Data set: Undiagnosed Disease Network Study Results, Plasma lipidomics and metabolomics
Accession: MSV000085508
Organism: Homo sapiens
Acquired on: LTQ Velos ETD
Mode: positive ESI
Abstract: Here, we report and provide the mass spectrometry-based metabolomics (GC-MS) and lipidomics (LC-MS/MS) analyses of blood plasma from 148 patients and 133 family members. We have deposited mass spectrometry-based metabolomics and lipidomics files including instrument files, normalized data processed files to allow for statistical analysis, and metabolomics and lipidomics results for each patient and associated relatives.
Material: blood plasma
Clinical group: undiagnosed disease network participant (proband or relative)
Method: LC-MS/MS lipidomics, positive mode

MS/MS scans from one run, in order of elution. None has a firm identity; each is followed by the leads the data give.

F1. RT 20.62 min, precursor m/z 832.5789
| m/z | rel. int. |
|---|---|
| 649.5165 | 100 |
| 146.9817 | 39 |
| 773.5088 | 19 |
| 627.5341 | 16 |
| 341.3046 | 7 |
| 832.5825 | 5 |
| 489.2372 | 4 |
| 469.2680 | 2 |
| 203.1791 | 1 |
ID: Assigned ions: 773.5088 C43H75NaO8P+, 489.2372 C25H39NaO6P+, 341.3046 C21H41O3+, 146.9817 C2H5NaO4P+. A weak lead: PC 38:4, C46H84NO8P, [M+Na]+.

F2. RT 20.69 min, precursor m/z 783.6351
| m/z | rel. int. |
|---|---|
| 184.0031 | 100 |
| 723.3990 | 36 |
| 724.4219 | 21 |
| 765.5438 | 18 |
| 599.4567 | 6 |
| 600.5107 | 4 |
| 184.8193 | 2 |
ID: Best ion formula, uncertain: C45H88N2O6P+. A better scan would help confirm this.

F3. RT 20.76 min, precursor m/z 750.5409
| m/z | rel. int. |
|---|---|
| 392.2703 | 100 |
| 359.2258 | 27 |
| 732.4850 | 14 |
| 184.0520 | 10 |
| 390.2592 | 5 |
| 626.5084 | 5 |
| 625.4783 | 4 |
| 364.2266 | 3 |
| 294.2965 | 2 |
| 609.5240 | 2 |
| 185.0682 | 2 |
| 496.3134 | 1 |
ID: Best ion formula, uncertain: C43H77NO7P+. Likely class: Glycerophospholipids. A better scan would help confirm this.
